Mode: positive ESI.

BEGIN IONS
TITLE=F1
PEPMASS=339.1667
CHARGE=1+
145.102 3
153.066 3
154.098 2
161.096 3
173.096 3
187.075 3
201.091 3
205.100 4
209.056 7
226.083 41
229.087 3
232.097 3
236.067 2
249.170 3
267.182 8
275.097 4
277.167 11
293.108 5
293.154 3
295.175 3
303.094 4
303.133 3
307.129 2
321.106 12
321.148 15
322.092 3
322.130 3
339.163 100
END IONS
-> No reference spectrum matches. No formula scored well. Low-mass fragments fit 154.098 C7H12N3O+, 153.066 C7H9N2O2+. It comes off at 2.5 min.

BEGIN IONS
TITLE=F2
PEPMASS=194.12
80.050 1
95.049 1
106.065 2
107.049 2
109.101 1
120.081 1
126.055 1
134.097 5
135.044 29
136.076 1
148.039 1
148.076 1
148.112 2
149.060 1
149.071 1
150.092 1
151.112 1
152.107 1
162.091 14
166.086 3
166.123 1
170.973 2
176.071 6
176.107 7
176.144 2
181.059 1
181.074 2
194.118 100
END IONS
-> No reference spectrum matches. No formula scored well. It comes off at 2.5 min.

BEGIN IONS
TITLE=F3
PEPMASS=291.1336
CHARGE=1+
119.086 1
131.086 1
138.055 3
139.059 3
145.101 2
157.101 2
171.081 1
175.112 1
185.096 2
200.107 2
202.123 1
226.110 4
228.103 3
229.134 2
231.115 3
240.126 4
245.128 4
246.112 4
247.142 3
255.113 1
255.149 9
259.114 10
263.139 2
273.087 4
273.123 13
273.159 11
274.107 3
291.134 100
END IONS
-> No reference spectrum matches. No formula scored well. Low-mass fragments fit 138.055 C7H8NO2+, 131.086 C10H11+, 119.086 C9H11+. It comes off at 2.6 min.

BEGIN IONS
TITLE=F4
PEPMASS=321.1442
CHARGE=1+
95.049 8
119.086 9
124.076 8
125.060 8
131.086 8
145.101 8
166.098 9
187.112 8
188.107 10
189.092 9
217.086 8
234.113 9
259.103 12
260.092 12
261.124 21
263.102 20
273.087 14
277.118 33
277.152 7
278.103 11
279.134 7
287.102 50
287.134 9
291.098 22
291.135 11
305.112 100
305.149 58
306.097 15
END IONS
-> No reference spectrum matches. No formula scored well. Low-mass fragments fit 166.098 C8H12N3O+, 131.086 C10H11+, 125.060 C7H9O2+, 124.076 C7H10NO+, 119.086 C9H11+, 95.049 C6H7O+. It comes off at 2.6 min.

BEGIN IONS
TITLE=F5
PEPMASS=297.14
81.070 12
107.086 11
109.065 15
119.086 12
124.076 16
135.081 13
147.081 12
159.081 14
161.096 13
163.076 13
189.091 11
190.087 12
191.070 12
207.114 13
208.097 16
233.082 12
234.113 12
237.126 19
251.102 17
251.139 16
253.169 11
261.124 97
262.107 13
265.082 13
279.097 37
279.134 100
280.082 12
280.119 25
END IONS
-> Likely calcium adduct ion: CaC9H27N3O3S+. (p = 0.61). It comes off at 2.4 min.

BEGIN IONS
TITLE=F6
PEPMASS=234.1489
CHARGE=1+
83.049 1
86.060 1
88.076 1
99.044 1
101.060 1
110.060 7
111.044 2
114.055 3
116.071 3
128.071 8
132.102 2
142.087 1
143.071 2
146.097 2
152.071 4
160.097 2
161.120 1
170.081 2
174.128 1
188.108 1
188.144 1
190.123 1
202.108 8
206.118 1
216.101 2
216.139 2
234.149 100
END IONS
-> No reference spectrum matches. No formula scored well. Low-mass fragments fit 174.128 C12H16N+, 152.071 C8H10NO2+, 146.097 C10H12N+, 142.087 C7H12NO2+, 128.071 C6H10NO2+, 116.071 C5H10NO2+, 114.055 C5H8NO2+, 111.044 C6H7O2+, 110.060 C6H8NO+, 101.060 C5H9O2+, 99.044 C5H7O2+, 88.076 C4H10NO+, 86.060 C4H8NO+, 83.049 C5H7O+. It comes off at 2.6 min.

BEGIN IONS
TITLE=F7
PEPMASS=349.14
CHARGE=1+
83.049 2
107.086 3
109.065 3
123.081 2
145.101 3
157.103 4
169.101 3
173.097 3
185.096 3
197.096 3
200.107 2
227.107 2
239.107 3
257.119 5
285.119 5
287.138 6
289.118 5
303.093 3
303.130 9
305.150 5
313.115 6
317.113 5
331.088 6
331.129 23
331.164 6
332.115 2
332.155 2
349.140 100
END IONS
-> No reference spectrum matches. No formula scored well. Low-mass fragments fit 169.101 C13H13+, 123.081 C8H11O+, 109.065 C7H9O+, 107.086 C8H11+, 83.049 C5H7O+. It comes off at 2.5 min.

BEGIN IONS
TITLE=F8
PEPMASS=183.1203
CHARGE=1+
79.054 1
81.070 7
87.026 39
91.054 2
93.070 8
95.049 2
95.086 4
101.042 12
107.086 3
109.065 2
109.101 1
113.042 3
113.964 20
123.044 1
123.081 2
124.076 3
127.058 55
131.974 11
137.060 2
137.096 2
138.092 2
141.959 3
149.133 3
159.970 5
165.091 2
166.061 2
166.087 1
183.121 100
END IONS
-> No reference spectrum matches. No formula scored well. Low-mass fragments fit 149.133 C11H17+, 95.086 C7H11+, 93.070 C7H9+, 81.070 C6H9+. It comes off at 2.5 min.

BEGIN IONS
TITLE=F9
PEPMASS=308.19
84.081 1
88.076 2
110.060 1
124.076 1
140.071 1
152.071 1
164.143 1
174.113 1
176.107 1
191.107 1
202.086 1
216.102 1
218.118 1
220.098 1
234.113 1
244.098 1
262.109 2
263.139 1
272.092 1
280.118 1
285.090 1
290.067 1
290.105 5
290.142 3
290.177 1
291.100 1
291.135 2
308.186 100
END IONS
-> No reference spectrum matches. No formula scored well. Low-mass fragments fit 174.113 C8H16NO3+, 164.143 C11H18N+, 88.076 C4H10NO+, 84.081 C5H10N+. It comes off at 2.5 min.

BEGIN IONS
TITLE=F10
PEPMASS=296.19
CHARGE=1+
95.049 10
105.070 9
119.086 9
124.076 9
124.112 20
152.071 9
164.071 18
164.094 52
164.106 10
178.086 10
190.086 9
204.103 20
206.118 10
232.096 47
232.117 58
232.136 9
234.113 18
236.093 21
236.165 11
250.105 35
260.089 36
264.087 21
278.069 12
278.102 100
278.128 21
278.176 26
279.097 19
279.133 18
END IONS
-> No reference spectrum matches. No formula scored well. Low-mass fragments fit 124.112 C8H14N+, 119.086 C9H11+, 105.070 C8H9+, 95.049 C6H7O+. It comes off at 2.4 min.

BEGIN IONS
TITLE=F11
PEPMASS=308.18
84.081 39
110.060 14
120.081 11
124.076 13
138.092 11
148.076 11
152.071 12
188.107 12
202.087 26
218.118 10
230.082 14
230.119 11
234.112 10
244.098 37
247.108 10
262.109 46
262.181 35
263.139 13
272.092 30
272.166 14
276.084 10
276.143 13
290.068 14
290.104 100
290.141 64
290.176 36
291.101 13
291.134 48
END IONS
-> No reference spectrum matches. No formula scored well. Low-mass fragments fit 138.092 C8H12NO+, 124.076 C7H10NO+, 120.081 C8H10N+, 110.060 C6H8NO+, 84.081 C5H10N+. It comes off at 2.6 min.

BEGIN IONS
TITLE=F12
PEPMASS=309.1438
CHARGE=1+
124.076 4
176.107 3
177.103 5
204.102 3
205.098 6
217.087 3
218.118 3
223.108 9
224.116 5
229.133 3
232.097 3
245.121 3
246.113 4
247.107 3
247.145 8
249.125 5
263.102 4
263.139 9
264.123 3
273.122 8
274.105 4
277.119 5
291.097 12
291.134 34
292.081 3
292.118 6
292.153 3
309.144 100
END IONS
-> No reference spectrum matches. No formula scored well. Low-mass fragments fit 124.076 C7H10NO+. It comes off at 2.6 min.

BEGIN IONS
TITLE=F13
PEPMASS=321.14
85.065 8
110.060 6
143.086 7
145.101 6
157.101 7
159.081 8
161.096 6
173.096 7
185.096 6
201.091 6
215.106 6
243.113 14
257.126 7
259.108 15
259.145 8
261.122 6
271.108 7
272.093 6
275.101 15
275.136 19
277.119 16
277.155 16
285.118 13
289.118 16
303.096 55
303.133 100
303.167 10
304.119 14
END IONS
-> Likely calcium adduct ion: CaC11H27N3O3S+. (p = 0.54). It comes off at 2.4 min.

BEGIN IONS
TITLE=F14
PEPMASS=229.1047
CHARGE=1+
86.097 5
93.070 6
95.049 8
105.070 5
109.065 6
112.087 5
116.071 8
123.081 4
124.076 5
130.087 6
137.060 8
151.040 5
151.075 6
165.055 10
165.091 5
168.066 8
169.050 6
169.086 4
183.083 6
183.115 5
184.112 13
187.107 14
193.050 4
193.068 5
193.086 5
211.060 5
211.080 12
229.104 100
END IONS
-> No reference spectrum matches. No formula scored well. Low-mass fragments fit 169.050 C8H9O4+, 168.066 C8H10NO3+, 124.076 C7H10NO+, 112.087 C5H10N3+, 105.070 C8H9+, 93.070 C7H9+, 86.097 C5H12N+. It comes off at 2.6 min.

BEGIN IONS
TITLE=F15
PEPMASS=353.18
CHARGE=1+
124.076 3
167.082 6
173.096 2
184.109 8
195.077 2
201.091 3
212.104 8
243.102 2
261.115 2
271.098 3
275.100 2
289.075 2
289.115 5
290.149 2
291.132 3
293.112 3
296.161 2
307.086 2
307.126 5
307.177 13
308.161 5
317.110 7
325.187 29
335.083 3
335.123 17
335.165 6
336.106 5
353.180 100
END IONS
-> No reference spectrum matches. No formula scored well. Low-mass fragments fit 167.082 C8H11N2O2+, 124.076 C7H10NO+. It comes off at 2.4 min.

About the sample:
Source given for the study: environmental samples
MS platform: Q Exactive
Study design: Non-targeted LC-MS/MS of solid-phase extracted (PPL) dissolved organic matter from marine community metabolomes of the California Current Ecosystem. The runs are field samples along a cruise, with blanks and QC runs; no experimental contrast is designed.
This injection: method: C18 reverse phase, positive ESI, Q Exactive; extract: PPL solid-phase extraction, methanol elution; material: seawater dissolved organic matter; latitude and longitude as deposited: 34.85 N, 121.49 W
Dataset: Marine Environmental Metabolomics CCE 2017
